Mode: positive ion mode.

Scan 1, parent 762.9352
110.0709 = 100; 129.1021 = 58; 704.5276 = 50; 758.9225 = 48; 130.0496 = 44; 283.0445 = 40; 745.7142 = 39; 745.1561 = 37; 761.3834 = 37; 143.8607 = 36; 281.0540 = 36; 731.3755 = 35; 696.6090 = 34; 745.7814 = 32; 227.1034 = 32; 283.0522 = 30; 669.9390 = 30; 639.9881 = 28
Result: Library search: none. Formula: undetermined. By mass alone: 130.0496 C5H8NO3+, 129.1021 C6H13N2O+, 110.0709 C5H8N3+. The spectrum may be mixed. It comes off at 844 s. Collision energy 15.

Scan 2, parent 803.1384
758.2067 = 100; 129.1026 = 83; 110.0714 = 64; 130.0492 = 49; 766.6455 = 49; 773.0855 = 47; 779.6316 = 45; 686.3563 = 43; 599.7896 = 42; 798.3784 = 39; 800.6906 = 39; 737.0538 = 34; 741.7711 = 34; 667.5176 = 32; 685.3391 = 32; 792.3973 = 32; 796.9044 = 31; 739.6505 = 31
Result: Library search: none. Formula: undetermined. By mass alone: 130.0492 C5H8NO3+, 129.1026 C6H13N2O+, 110.0714 C5H8N3+. The spectrum may be mixed. It comes off at 849 s. Collision energy 15.

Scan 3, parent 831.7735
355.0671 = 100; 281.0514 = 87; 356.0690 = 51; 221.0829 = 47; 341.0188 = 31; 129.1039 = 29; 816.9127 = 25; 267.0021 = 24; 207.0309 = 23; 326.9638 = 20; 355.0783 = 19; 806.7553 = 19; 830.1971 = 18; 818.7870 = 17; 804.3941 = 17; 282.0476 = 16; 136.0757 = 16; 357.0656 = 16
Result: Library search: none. Formula: undetermined. By mass alone: 136.0757 C8H10NO+. The spectrum may be mixed. It comes off at 854 s. Collision energy 15.

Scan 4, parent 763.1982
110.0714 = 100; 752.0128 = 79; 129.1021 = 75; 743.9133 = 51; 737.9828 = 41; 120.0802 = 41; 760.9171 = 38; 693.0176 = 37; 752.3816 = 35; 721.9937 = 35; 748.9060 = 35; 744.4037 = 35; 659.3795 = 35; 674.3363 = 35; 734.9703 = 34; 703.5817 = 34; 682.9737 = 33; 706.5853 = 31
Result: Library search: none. Formula: undetermined. By mass alone: 129.1021 C6H13N2O+, 120.0802 C8H10N+, 110.0714 C5H8N3+. The spectrum may be mixed. It comes off at 872 s. Collision energy 15.

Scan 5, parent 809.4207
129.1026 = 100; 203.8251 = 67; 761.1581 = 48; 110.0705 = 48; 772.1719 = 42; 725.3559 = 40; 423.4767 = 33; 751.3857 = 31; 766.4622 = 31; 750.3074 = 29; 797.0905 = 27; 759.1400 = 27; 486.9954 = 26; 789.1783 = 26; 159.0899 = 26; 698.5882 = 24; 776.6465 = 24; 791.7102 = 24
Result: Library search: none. Formula: undetermined. By mass alone: 129.1026 C6H13N2O+. The spectrum may be mixed. It comes off at 872 s. Collision energy 15.

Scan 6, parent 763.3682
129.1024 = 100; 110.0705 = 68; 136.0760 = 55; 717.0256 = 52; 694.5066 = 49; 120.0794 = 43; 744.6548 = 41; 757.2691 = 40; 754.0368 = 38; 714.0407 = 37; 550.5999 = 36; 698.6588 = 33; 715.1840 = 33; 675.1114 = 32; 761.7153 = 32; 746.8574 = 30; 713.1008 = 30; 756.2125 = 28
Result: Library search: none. Formula: undetermined. By mass alone: 136.0760 C8H10NO+, 129.1024 C6H13N2O+. The spectrum may be mixed. It comes off at 875 s. Collision energy 15.

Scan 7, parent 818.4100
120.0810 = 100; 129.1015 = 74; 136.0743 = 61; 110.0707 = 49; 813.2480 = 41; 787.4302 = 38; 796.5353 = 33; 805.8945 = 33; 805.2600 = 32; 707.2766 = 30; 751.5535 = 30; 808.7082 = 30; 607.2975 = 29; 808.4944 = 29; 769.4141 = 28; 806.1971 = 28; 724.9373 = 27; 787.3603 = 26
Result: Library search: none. Formula: undetermined. By mass alone: 120.0810 C8H10N+, 110.0707 C5H8N3+. The spectrum may be mixed. It comes off at 879 s. Collision energy 15.

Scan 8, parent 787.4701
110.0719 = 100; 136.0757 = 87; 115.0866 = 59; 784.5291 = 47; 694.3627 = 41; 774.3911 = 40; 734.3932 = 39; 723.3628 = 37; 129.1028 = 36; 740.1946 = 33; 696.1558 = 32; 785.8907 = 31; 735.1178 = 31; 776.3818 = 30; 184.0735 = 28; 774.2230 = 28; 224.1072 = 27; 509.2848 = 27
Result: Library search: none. Formula: undetermined. By mass alone: 136.0757 C8H10NO+, 129.1028 C6H13N2O+, 115.0866 C5H11N2O+. The spectrum may be mixed. It comes off at 880 s. Collision energy 15.

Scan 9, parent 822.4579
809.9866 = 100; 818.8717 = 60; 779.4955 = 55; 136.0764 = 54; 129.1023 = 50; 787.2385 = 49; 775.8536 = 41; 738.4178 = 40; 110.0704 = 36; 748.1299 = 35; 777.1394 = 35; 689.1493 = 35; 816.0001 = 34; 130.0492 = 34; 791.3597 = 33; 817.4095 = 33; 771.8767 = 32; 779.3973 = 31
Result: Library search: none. Formula: undetermined. By mass alone: 129.1023 C6H13N2O+. The spectrum may be mixed. It comes off at 883 s. Collision energy 15.

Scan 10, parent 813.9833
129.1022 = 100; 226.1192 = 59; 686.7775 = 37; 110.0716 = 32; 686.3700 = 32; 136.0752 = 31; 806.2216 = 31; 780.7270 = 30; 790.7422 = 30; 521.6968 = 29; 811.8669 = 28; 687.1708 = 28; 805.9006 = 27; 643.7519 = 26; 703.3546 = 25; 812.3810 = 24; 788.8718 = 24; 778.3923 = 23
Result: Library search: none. Formula: undetermined. By mass alone: 129.1022 C6H13N2O+, 110.0716 C5H8N3+. The spectrum may be mixed. It comes off at 883 s. Collision energy 15.

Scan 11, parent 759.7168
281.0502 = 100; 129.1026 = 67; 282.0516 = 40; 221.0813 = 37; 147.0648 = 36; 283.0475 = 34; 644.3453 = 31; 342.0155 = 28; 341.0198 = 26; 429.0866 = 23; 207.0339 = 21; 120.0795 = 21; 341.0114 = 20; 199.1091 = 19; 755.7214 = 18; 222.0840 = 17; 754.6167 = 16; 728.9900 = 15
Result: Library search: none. Formula: undetermined. By mass alone: 129.1026 C6H13N2O+. The spectrum may be mixed. It comes off at 891 s. Collision energy 15.

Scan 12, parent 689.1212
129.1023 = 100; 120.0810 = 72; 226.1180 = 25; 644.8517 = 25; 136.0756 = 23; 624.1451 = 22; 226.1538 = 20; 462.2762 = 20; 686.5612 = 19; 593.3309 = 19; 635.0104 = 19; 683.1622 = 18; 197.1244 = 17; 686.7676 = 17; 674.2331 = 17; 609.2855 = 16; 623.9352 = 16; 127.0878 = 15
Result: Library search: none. Candidate ion formulas, none certain: C21H27N10O13P2+ (47% of fragment height). By mass alone: 136.0756 C8H10NO+, 129.1023 C6H13N2O+, 120.0810 C8H10N+. The spectrum may be mixed. It comes off at 893 s. Collision energy 15.

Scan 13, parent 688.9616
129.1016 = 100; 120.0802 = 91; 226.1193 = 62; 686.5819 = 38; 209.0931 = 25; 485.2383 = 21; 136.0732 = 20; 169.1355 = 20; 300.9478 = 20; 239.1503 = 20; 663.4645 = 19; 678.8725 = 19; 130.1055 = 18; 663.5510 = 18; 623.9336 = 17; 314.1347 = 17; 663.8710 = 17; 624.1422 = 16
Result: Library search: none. Formula: undetermined. By mass alone: 120.0802 C8H10N+. The spectrum may be mixed. It comes off at 895 s. Collision energy 15.

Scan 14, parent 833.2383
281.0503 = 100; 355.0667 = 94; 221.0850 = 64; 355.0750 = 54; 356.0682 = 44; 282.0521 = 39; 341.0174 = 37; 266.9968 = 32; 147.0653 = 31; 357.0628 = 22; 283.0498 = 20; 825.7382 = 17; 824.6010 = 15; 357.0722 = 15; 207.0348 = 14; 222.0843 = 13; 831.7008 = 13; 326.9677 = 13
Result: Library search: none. Formula: undetermined. By mass alone: 147.0653 C6H11O4+. The spectrum may be mixed. It comes off at 900 s. Collision energy 15.

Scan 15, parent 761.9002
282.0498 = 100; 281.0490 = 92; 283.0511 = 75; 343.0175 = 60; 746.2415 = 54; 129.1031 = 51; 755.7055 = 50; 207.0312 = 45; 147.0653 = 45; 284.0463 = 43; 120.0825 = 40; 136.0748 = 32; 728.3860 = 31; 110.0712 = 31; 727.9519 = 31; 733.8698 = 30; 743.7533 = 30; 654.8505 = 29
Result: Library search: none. Formula: undetermined. Precursor loses C2H4 to 733.8698. By mass alone: 147.0653 C6H11O4+, 110.0712 C5H8N3+. The spectrum may be mixed. It comes off at 901 s. Collision energy 15.

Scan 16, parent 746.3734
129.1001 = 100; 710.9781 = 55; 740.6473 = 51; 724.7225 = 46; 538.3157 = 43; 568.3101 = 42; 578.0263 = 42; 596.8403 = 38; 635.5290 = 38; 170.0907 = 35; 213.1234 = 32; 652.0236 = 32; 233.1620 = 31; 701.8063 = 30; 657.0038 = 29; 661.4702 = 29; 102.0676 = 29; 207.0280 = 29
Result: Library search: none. Formula: undetermined. The spectrum may be mixed. It comes off at 919 s. Collision energy 15.

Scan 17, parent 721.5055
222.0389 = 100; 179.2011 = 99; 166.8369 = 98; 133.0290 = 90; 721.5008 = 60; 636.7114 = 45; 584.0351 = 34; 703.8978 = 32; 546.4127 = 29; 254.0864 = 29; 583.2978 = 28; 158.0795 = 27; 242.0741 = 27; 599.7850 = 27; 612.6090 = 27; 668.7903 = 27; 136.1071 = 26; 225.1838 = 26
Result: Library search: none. Formula: undetermined. The spectrum may be mixed. It comes off at 933 s. Collision energy 15.

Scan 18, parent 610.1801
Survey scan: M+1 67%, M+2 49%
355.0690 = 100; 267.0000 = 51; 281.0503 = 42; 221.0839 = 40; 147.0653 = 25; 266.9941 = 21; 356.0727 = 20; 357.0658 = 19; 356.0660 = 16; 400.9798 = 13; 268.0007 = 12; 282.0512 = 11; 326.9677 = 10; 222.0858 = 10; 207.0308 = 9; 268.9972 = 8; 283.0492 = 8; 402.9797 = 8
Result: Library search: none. Formula: undetermined. By mass alone: 147.0653 C6H11O4+. It comes off at 1158 s. Collision energy 15.

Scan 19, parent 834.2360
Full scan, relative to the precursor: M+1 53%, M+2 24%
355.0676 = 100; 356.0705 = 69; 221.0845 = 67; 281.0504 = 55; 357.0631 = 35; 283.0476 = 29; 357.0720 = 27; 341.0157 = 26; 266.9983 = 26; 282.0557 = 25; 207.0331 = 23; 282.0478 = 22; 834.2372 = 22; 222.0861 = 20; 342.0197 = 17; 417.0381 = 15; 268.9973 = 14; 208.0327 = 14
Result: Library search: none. Formula: undetermined. It comes off at 1286 s. Collision energy 15.

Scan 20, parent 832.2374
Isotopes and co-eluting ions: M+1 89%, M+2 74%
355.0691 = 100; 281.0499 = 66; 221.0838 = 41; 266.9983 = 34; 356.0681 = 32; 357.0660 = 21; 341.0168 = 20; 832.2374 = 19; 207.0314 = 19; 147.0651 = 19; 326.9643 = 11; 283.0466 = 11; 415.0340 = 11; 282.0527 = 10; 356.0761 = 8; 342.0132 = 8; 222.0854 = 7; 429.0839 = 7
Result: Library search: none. Formula: undetermined. By mass alone: 147.0651 C6H11O4+. It comes off at 1460 s. Collision energy 15.

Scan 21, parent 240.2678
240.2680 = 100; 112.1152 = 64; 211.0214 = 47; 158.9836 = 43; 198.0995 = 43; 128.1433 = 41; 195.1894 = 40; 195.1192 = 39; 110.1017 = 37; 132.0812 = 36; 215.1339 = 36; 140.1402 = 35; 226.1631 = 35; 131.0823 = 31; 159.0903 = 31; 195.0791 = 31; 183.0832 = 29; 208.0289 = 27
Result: Tentative composition C16H34N+. May be an in-source fragment. Much of the strong signal is not assigned to this ion. The spectrum may be mixed. It comes off at 1493 s. Collision energy 15.

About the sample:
Instrument: Waters SYNAPT G2-S
